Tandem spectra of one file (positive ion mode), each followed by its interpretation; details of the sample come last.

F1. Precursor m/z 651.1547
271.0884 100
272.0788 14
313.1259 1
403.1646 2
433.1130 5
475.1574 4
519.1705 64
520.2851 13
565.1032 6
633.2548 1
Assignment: Best ion formula, uncertain: C29H31O17+. A better scan would help confirm this. Some main peaks are unassigned, so the spectrum may be mixed. RT = 51.5 min Collision energy 35.

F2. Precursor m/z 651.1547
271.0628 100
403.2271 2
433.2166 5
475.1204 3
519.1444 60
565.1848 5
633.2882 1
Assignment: Best ion formula, uncertain: C29H31O17+. A better scan would help confirm this. RT = 51.5 min Collision energy 35.

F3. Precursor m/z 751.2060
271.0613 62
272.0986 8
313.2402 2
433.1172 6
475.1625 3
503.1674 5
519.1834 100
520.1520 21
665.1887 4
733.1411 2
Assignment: Candidate ion formulas, none certain: C28H40N4O18P+, score 0.19. RT = 51.5 min Collision energy 35.

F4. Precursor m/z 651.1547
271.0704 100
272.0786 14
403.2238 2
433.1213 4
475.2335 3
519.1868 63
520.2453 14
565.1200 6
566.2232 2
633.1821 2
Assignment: Best ion formula, uncertain: C29H31O17+. A better scan would help confirm this. Some main peaks are unassigned, so the spectrum may be mixed. RT = 51.5 min Collision energy 35.

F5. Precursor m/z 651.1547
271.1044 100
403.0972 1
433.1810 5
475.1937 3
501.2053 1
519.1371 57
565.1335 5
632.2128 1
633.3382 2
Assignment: Best ion formula, uncertain: C29H31O17+. A better scan would help confirm this. RT = 51.6 min Collision energy 35.

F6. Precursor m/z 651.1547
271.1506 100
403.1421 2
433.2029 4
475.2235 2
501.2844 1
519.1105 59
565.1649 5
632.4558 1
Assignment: Best ion formula, uncertain: C29H31O17+. A better scan would help confirm this. RT = 51.6 min Collision energy 35.

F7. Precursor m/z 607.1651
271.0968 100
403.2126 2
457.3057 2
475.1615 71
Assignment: Best ion formula, uncertain: C28H31O15+. RT = 51.6 min Collision energy 35.
Peak formulas, by exact mass: 271.0968: C16H15O4+; 475.1615: C24H27O10+ (C4H4O5 lost)

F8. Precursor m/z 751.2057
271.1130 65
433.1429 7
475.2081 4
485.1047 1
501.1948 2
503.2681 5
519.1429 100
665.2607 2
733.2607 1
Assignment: Candidate ion formulas, none certain: C24H46N2NaO19P2+, score 0.23. RT = 51.6 min Collision energy 35.

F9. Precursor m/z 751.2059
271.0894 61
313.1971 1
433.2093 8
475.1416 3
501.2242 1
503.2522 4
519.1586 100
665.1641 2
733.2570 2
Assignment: Candidate ion formulas, none certain: C28H40N4O18P+, score 0.11. RT = 51.6 min Collision energy 35.

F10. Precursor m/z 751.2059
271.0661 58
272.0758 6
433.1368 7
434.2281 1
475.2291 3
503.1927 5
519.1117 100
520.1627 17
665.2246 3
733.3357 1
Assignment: Candidate ion formulas, none certain: C28H40N4O18P+, score 0.14. RT = 51.6 min Collision energy 35.

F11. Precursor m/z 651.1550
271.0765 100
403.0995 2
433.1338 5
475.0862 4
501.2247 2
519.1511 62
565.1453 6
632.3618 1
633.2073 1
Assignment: Composition C29H31O17+; not identified further. A better scan would help confirm this. RT = 51.7 min Collision energy 35.
Peak formulas, by exact mass: 271.0765: C19H11O2+; 433.1338: C18H25O12+; 519.1511: C25H27O12+ (C4H4O5 lost)

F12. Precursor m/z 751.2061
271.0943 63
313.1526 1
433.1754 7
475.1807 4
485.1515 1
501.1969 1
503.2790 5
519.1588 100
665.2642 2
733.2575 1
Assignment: Candidate ion formulas, none certain: C24H46N2NaO19P2+, score 0.36; C28H40N4O18P+, score 0.30. RT = 51.7 min Collision energy 35.

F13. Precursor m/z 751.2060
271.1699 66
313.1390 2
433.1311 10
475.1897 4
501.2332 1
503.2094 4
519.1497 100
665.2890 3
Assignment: Candidate ion formulas, none certain: C26H43N2O21S+, score 0.73; C32H40NaO19+, score 0.27. If C26H43N2O21S+: fragment formulas: 503.2094 C18H35N2O14+, 475.1897 C24H31N2O6S+, 433.1311 C13H25N2O14+, 271.1699 C18H23O2+. RT = 51.7 min Collision energy 35.

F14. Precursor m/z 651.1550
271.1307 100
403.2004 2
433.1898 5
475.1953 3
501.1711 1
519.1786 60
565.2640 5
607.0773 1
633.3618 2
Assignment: Composition C29H31O17+; not identified further. A better scan would help confirm this. RT = 51.7 min Collision energy 35.

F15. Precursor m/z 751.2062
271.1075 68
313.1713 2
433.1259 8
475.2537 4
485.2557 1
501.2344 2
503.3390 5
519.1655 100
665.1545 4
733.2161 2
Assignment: Candidate ion formulas, none certain: C28H40N4O18P+, score 0.18. RT = 51.8 min Collision energy 35.

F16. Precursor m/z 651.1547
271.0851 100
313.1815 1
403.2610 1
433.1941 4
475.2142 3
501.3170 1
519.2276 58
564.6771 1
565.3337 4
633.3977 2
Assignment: Composition C29H31O17+; not identified further. A better scan would help confirm this. Some main peaks are unassigned, so the spectrum may be mixed. RT = 51.8 min Collision energy 35.

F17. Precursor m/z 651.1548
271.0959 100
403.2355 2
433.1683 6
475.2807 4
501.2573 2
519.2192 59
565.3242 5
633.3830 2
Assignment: Composition C29H31O17+; not identified further. A better scan would help confirm this. RT = 51.8 min Collision energy 35.
Peak formulas, by exact mass: 271.0959: C16H15O4+

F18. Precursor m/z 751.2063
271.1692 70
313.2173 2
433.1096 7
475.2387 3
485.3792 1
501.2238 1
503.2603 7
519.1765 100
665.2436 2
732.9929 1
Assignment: Candidate ion formulas, none certain: C27H44O22P+, score 0.54; C45H33F2N2O5S+, score 0.10. If right, neutral C27H43O22P, [M+H]+. If C27H44O22P+: fragments: 519.1765 C26H32O9P+, 433.1096 C14H26O13P+, 271.1692 C18H23O2+. RT = 51.8 min Collision energy 35.

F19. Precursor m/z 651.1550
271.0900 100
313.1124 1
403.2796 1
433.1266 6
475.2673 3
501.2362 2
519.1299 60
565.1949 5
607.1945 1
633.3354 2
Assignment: Composition C29H31O17+; not identified further. A better scan would help confirm this. Some main peaks are unassigned, so the spectrum may be mixed. RT = 51.9 min Collision energy 35.

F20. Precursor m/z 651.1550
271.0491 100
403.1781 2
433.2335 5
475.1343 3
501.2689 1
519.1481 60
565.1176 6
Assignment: Composition C29H31O17+; not identified further. A better scan would help confirm this. Some main peaks are unassigned, so the spectrum may be mixed. RT = 51.9 min Collision energy 35.

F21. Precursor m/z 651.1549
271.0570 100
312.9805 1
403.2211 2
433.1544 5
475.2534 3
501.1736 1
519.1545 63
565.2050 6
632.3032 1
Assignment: Composition C29H31O17+; not identified further. A better scan would help confirm this. Some main peaks are unassigned, so the spectrum may be mixed. RT = 51.9 min Collision energy 35.

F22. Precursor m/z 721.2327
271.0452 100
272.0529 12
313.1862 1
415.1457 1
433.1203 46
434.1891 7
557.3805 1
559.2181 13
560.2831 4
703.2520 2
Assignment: Candidate ion formulas, none certain: C28H42N4O16P+, score 0.13. RT = 51.9 min Collision energy 35.

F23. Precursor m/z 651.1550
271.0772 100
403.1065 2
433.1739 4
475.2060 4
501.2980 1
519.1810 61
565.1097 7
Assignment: Composition C29H31O17+; not identified further. A better scan would help confirm this. RT = 51.9 min Collision energy 35.

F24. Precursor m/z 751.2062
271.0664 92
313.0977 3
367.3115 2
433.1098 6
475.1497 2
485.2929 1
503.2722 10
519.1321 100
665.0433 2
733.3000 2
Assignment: Candidate ion formulas, none certain: C27H44O22P+, score 0.67; C28H40N4O18P+, score 0.23. If right, neutral C27H43O22P, [M+H]+. If C27H44O22P+: fragment formulas: 519.1321 C14H32O18P+, 433.1098 C14H26O13P+. RT = 51.9 min Collision energy 35.

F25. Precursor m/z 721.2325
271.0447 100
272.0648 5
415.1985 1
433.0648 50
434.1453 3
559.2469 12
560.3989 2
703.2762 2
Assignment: Candidate ion formulas, none certain: C28H42N4O16P+, score 0.17. RT = 51.9 min Collision energy 35.

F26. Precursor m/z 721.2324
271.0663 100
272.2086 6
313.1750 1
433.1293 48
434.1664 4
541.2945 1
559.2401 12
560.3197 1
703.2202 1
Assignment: Best ion formula, uncertain: C34H41O17+. RT = 52.0 min Collision energy 35.
Structure candidates for C34H40O17 [M+H]+, most likely first: CC(=O)OC1C(C)OC(Oc2c(-c3ccc(O)cc3)oc3cc(OC4OC(C)C(O)C(O)C4O)ccc3c2=O)CC1OC1OCC(O)C(O)C1O (0.16); none of these (0.84)
Peak formulas, by exact mass: 271.0663: C8H15O10+; 433.1293: C25H21O7+

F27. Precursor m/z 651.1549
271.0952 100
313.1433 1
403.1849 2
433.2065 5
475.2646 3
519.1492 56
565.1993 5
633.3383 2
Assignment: Composition C29H31O17+; not identified further. A better scan would help confirm this. RT = 52.0 min Collision energy 35.

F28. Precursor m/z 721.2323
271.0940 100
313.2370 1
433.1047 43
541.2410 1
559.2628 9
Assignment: Candidate ion formulas, none certain: C38H43O10P2+, score 0.21; C28H42N4O16P+, score 0.12. RT = 52.0 min Collision energy 35.

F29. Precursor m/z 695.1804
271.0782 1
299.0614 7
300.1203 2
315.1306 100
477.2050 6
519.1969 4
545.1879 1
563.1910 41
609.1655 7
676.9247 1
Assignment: Candidate ion formulas, none certain: C42H29F2N2O4S+, score 0.24; C39H30F3N2O5S+, score 0.22. RT = 52.0 min Collision energy 35.

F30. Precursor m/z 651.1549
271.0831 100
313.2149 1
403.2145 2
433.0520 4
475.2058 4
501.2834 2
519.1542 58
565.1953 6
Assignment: Composition C29H31O17+; not identified further. A better scan would help confirm this. RT = 52.0 min Collision energy 35.

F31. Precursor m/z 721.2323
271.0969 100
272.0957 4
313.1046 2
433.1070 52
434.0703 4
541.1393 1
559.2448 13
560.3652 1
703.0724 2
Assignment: Candidate ion formulas, none certain: C28H42N4O16P+, score 0.13. RT = 52.0 min Collision energy 35.

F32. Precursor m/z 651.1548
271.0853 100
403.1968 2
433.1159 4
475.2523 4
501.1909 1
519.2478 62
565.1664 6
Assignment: Composition C29H31O17+; not identified further. A better scan would help confirm this. Some main peaks are unassigned, so the spectrum may be mixed. RT = 52.0 min Collision energy 35.

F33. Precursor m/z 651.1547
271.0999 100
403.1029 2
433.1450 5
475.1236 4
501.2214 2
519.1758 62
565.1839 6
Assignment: Composition C29H31O17+; not identified further. A better scan would help confirm this. RT = 52.0 min Collision energy 35.

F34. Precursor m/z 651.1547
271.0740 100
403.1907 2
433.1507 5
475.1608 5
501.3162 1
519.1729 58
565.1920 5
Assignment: Candidate ion formulas, none certain: C27H32NaO17+, score 0.12. RT = 52.1 min Collision energy 35.

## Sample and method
Listed for the study as a whole: Petroselinum crispum, blank sample
Instrument: LTQ-FT (Thermo Fisher Scientific)
Sample: cultivar: Paramount; treatment: cultivation shelf grown; organism: Petroselinum crispum
Dataset: LC-MS analysis of parsley
